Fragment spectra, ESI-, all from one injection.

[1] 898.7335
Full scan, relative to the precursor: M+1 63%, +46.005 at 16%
838.7120 999 C50H96NO8- (C2H4O2 lost)
365.3420 375 C24H45O2-
839.7213 212
59.0136 207 C2H3O2-
839.0736 141
108.0077 130
520.1851 123
602.4351 117
718.0452 114
790.4655 113
653.2574 112
572.6388 105
839.4297 88
281.2431 87
839.6604 80 C49H91O10- (C3H9N lost)
562.5200 78 C36H68NO3-
329.7166 78
878.3810 78
818.2205 74
757.2936 74
838.7748 72
735.2609 71
879.5967 71
61.9888 69
854.9728 68
601.4290 68 C33H61O9-
555.9290 67
783.7904 67
What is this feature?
Best ion formula, uncertain: C52H100NO10-. It comes off at 12.3 min. Energy setting: 20.

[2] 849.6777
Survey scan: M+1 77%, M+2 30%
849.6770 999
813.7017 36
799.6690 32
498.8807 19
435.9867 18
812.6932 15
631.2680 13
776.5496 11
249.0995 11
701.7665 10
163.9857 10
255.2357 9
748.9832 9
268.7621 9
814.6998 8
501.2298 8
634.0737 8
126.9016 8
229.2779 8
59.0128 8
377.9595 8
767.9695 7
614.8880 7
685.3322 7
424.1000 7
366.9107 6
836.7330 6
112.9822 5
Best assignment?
Losses from the precursor: HCl to 813.7017. It comes off at 12.3 min. Energy setting: 20.

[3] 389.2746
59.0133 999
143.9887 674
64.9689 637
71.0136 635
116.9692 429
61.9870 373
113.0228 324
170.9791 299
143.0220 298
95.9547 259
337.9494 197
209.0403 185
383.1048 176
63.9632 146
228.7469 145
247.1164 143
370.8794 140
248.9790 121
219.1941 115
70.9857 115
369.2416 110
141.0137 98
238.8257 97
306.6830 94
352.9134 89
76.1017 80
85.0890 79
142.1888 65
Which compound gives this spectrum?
Unassigned. It comes off at 12.5 min. Energy setting: 20.

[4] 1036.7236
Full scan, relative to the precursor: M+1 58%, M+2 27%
223.0181 999
141.0173 379 C6H5O4-
812.6974 274
976.6984 202 C56H99NO10P- (C2H4O2 lost)
114.9893 197
163.1239 129
732.4749 105
113.9854 88
893.2436 86
873.7016 78
400.8687 77
479.2716 72
993.2219 66
68.9956 64
873.4470 62
109.0101 59
977.7735 56
618.5165 54
143.9880 53
922.4022 53
878.6000 53
754.5425 52
786.5076 51
367.7134 51
926.5756 50
977.7075 49
949.0902 48
775.8052 37
Identity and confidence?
Best ion formula, uncertain: C58H103NO12P-. It comes off at 12.3 min. Energy setting: 20.

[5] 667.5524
59.0135 999 C2H3O2-
607.5761 205
486.9759 88
80.0298 87
351.3346 86
379.3487 81
113.9260 79
356.3147 76
59.9538 65
485.8845 64
378.1148 59
198.9707 59
420.9843 59
83.0496 57 C5H7O-
549.1007 55
502.9341 54
458.9708 53
421.1995 53
121.0288 48 C7H5O2-
297.2938 45
61.0186 42
223.0159 41
287.2065 41
570.9911 41
419.2397 40
353.1608 39
256.9762 37
585.2496 33
What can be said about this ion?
Best ion formula, uncertain: C40H75O7-. It comes off at 12.4 min. Energy setting: 20.

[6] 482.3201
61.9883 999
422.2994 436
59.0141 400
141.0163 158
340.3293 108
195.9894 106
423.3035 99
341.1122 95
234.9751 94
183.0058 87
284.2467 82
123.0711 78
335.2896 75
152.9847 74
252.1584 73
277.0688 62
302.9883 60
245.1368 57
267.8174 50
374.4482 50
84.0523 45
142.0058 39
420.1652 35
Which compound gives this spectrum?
Losses from the precursor: C2H4O2 to 422.2994. It comes off at 13.2 min. Energy setting: 20.

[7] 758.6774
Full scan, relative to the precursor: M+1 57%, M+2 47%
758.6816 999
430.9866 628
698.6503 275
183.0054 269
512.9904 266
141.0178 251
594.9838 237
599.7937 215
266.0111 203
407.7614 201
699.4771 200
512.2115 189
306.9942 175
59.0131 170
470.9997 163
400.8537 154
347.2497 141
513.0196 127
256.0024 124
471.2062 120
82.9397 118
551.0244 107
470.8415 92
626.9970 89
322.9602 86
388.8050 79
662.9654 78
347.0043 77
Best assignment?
Losses from the precursor: C2H4O2 to 698.6503. It comes off at 13.0 min. Energy setting: 20.

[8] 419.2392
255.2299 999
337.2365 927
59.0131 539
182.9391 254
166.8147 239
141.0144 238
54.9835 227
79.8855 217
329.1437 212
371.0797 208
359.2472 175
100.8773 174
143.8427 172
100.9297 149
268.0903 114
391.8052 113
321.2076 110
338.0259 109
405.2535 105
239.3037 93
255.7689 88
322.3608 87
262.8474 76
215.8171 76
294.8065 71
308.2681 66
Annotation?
Tentative formulas, best first: C19H35N2O8- (46% of fragment height). The spectrum may be mixed. It comes off at 12.7 min. Energy setting: 20.

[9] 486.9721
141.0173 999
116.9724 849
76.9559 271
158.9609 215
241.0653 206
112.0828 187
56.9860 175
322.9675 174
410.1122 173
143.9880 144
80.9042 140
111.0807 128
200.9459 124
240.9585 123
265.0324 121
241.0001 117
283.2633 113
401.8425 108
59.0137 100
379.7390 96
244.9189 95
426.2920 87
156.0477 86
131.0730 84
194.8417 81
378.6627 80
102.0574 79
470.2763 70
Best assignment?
Not annotated. It comes off at 14.2 min. Energy setting: 20.

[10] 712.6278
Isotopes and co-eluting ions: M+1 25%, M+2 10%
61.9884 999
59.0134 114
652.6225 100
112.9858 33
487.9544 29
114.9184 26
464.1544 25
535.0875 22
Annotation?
Tentative formulas, best first: C46H82NO4- (52% of fragment height). It comes off at 12.5 min. Energy setting: 20.

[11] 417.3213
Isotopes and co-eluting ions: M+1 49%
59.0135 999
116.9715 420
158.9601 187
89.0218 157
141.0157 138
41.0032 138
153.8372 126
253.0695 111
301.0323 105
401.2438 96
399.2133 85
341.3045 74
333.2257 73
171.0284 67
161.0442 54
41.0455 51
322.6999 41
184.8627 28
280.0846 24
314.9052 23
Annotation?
Unassigned. It comes off at 15.1 min. Energy setting: 20.

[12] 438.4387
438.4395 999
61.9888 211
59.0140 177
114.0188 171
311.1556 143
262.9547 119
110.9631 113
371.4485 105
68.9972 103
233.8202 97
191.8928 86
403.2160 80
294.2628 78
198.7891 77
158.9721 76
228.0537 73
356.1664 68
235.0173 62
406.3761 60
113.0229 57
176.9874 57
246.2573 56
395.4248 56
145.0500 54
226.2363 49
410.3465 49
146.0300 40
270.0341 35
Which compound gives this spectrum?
Unassigned. It comes off at 12.6 min. Energy setting: 20.

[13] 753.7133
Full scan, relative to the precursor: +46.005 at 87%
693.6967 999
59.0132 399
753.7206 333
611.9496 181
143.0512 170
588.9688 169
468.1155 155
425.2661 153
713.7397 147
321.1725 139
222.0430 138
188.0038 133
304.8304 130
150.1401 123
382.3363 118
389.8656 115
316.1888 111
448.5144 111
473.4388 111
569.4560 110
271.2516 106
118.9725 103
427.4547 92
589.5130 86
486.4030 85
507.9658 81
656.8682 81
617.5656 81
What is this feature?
Losses from the precursor: C2H4O2 to 693.6967. It comes off at 13.2 min. Energy setting: 20.

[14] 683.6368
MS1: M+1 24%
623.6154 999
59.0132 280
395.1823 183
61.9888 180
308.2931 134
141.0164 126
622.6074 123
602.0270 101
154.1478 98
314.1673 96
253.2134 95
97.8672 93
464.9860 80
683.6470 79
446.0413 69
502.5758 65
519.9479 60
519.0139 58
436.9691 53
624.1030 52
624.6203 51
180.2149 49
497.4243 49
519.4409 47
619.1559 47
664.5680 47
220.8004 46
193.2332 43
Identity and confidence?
Losses from the precursor: C2H4O2 to 623.6154. It comes off at 12.3 min. Energy setting: 20.

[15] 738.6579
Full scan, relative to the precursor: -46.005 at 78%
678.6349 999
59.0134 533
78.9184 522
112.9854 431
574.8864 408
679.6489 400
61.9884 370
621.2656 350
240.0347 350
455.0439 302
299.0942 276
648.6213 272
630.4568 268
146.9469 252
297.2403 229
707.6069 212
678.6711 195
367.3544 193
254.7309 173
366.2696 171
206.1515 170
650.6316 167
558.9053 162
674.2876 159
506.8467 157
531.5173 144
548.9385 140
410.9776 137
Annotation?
Best ion formula, uncertain: C45H88NO6-. It comes off at 12.5 min. Energy setting: 20.

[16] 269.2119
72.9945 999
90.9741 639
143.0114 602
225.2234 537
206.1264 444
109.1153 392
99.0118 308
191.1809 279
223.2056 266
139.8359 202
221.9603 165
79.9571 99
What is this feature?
Losses from the precursor: CO2 to 225.2234. The spectrum may be mixed. It comes off at 12.7 min. Energy setting: 20.

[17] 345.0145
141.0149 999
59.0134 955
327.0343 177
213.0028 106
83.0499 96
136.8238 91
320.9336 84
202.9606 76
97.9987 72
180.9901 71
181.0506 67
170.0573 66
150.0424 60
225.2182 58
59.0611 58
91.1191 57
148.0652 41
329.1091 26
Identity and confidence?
Tentative formulas, best first: C10H9N4O8S- (71% of fragment height). It comes off at 14.3 min. Energy setting: 20.

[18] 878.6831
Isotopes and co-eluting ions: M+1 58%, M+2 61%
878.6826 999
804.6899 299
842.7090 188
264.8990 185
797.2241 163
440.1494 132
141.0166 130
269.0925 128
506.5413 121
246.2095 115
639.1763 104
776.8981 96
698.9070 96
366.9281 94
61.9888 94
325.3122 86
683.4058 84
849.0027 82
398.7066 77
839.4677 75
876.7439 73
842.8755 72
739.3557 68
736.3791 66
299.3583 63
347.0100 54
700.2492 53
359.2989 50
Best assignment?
Losses from the precursor: HCl to 842.7090. It comes off at 12.4 min. Energy setting: 20.

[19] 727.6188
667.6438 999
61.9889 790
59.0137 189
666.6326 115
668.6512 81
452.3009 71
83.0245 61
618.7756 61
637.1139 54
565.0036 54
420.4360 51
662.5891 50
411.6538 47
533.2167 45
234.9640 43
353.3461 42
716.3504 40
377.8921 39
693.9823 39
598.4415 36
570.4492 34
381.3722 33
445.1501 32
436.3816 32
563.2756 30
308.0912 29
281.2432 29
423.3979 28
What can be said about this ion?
No annotation. The spectrum may be mixed. It comes off at 12.4 min. Energy setting: 20.

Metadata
Source given for the study: Mesocricetus auratus
MS platform: Agilent 6545 QTOF
Study design: Untargeted lipidomics of Syrian hamster brain across hibernation stages: torpor, arousal and euthermic control. The study uses iterative MS/MS to annotate brain lipids and re-identify a methylated lysophosphatidic acid that increases in torpor.
Sample: chromatography: Reversed phase; Agilent InfinityLab Poroshell 120 EC-C18 (100 x 3mm,2.7um); material: Brain
Title: Advanced Lipidomics Using UHPLC-ESI-QTOF-MS/MS Reveals Novel Lipids in Hibernating Syrian Hamsters
Accession: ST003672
